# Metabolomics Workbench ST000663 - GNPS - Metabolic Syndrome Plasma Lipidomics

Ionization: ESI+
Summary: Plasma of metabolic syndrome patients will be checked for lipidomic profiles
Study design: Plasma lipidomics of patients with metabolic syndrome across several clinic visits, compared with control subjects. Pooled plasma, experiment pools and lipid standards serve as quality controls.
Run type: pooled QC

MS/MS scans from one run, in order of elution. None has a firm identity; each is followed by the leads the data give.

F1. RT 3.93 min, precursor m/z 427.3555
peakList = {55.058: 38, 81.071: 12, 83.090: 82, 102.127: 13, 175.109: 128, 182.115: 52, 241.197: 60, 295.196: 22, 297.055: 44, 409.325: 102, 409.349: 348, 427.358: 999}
Tentative composition C29H47O2+.

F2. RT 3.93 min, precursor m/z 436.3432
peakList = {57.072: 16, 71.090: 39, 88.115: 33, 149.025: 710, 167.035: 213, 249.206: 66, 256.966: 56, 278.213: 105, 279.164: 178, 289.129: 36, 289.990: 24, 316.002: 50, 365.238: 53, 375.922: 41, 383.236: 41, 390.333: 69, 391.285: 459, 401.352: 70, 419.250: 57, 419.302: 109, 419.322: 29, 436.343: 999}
C26H46NO4+; most likely C26H42O4 as [M+NH4]+. No structure assigned. Class: Benzene and substituted derivatives. This scan alone may not settle the call.
Assigned peaks: 436.343: C26H46NO4+ (precursor) | 391.285: C24H39O4+ loss of C2H7N | 278.213: C17H28NO2+ | 249.206: C13H29O4+ | 167.035: C8H7O4+ | 149.025: C8H5O3+

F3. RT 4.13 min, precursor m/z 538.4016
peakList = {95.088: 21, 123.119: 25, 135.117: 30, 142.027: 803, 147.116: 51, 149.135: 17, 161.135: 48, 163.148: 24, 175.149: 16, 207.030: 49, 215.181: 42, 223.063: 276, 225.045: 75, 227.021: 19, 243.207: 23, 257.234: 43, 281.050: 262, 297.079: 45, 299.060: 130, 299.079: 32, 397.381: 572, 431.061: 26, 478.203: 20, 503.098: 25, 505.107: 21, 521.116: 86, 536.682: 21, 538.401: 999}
Small ions: 147.116 C11H15+. No formula scored well. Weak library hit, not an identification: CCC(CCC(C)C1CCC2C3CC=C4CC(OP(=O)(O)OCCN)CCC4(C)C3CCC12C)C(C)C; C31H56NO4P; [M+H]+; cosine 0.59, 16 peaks.

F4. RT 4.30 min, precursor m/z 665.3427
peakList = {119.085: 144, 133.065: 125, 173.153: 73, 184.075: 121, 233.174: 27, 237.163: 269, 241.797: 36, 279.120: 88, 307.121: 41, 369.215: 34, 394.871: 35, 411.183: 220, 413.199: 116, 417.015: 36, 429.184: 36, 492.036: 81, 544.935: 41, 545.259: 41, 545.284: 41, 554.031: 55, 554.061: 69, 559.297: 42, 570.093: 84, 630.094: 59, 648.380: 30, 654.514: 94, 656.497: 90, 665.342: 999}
Small ions: 119.085 C9H11+. No formula scored well. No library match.

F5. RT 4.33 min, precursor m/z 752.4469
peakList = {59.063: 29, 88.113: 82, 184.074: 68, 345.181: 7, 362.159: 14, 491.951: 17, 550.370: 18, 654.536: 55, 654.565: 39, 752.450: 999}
Tentative composition C40H67NO10P+.
Assigned peaks: 752.450: C40H67NO10P+ (precursor) | 550.370: C31H53NO5P+ | 184.074: C5H15NO4P+ | 88.113: C5H14N+

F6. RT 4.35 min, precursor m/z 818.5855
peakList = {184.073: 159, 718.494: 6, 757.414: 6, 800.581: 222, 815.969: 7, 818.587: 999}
C44H85NO10P+; most likely C44H84NO10P as [M+H]+. No structure assigned. Class: Glycerophospholipids.
Assigned peaks: 818.587: C44H85NO10P+ (precursor) | 800.581: C44H83NO9P+ loss of H2O | 184.073: C5H15NO4P+

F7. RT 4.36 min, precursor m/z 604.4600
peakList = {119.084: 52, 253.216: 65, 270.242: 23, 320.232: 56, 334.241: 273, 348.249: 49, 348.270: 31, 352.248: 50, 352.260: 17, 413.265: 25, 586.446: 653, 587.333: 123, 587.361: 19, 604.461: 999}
Tentative composition C33H66NO6S+. This scan alone may not settle the call.

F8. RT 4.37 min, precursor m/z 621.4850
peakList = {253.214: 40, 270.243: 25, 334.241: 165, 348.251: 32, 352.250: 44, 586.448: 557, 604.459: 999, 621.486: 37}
[M+NH4]+ of C33H65NO6S; a weak lead is CCCCCCCCC=CCCCCC(O)C(=O)NC(CS(=O)(=O)O)C(O)CCCCCCCCCCCCCC or something close to it. Class: Fatty Acyls.
Candidates for C33H65NO6S [M+NH4]+, with the chance of each: CCCCCCCCC=CCCCCC(O)C(=O)NC(CS(=O)(=O)O)C(O)CCCCCCCCCCCCCC: 55% | CC(C)CCCCCCCCCCCCC(O)C(CS(=O)(=O)O)NC(=O)C(=O)CCCCCCCCCCC(C)C: 8% | none of these: 37%
Assigned peaks: 621.486: C33H69N2O6S+ (precursor) | 604.459: C33H66NO6S+ loss of NH3 | 586.448: C33H64NO5S+ loss of H2O + NH3 | 352.250: C17H38NO4S+ | 334.241: C17H36NO3S+

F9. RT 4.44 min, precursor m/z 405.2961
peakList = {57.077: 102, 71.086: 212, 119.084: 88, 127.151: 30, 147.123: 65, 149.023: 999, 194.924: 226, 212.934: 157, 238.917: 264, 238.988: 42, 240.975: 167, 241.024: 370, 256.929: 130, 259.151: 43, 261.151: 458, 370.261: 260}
Losses from the precursor: H2O + NH3 to 370.261. Small ions: 147.123 C5H15N4O+, 71.086 C5H11+. No formula scored well. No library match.

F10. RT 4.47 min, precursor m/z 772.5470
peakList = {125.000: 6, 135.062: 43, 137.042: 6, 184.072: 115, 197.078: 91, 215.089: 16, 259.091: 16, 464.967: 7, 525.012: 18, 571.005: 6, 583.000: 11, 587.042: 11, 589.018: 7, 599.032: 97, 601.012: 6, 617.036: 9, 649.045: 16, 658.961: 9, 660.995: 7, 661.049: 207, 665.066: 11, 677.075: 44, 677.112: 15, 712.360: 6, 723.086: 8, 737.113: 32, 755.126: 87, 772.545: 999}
Tentative composition C42H79NO9P+.

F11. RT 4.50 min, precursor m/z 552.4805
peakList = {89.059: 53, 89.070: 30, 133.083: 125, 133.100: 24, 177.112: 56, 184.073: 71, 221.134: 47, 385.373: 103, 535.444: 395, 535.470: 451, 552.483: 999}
Tentative composition C30H66NO7+.

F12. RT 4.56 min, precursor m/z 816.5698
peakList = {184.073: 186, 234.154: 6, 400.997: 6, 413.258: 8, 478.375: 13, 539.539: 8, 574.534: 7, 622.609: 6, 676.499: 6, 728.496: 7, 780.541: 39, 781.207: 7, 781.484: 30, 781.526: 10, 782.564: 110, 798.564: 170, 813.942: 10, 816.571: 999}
Tentatively the lipid PC 36:3;O2 (C44H82NO10P, [M+H]+). This scan alone may not settle the call.
Assigned peaks: 816.571: C44H83NO10P+ (precursor) | 798.564: C44H81NO9P+ loss of H2O | 539.539: C35H71O3+ | 478.375: C25H52NO7+ | 184.073: C5H15NO4P+

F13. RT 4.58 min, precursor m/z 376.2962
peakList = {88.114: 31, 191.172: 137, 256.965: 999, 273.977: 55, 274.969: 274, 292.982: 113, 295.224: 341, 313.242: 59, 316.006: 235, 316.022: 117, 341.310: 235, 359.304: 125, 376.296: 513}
Ion formula C22H43KNO+; adduct and structure open. This ion alone may not settle the call. Some main peaks are unassigned, so the spectrum may be mixed.

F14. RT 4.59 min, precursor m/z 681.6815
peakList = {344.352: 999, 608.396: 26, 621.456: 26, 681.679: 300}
Tentative formulas, best first: C43H89N2O3+, score 0.39. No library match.

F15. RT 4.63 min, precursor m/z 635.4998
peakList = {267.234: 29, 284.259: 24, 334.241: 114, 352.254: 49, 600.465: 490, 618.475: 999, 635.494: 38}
Tentative composition C34H71N2O6S+. This ion alone may not settle the call.
Assigned peaks: 618.475: C34H68NO6S+ loss of NH3 | 600.465: C34H66NO5S+ loss of H2O + NH3 | 352.254: C17H38NO4S+ | 334.241: C17H36NO3S+

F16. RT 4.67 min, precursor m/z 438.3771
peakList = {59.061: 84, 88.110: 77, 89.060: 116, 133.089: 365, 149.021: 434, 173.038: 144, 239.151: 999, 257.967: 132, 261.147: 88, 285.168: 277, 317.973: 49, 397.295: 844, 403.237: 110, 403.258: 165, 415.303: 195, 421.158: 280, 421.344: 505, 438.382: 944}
Tentative composition C23H52NO6+. This scan alone may not settle the call.

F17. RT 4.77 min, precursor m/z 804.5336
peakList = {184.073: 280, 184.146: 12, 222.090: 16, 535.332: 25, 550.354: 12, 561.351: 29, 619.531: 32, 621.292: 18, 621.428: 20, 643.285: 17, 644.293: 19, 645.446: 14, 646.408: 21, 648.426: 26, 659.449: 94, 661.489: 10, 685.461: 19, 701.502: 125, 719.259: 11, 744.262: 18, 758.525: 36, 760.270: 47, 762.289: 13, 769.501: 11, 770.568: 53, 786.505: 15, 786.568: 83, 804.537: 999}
Tentative composition C42H79NO11P+. Class: Glycerophospholipids.
Assigned peaks: 804.537: C42H79NO11P+ (precursor) | 701.502: C42H69O8+ | 685.461: C41H66O6P+ | 648.426: C33H63NO9P+ | 646.408: C33H61NO9P+ | 645.446: C35H66O8P+ | 619.531: C39H71O5+ | 550.354: C27H53NO8P+ | 184.073: C5H15NO4P+

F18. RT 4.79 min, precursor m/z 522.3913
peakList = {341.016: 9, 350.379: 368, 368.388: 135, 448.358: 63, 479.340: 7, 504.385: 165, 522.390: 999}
Tentatively the lipid LPE O-22:1 (C27H56NO6P, [M+H]+).
Assigned peaks: 522.390: C27H57NO6P+ (precursor) | 504.385: C27H55NO5P+ loss of H2O | 448.358: C24H51NO4P+ loss of C3H6O2 | 368.388: C24H50NO+ | 350.379: C24H48N+

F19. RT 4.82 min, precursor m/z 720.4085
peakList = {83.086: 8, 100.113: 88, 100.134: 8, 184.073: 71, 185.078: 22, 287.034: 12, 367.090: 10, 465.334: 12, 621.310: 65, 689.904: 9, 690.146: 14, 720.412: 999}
Small ions: 100.113 C6H14N+, 83.086 C6H11+. No formula scored well. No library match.
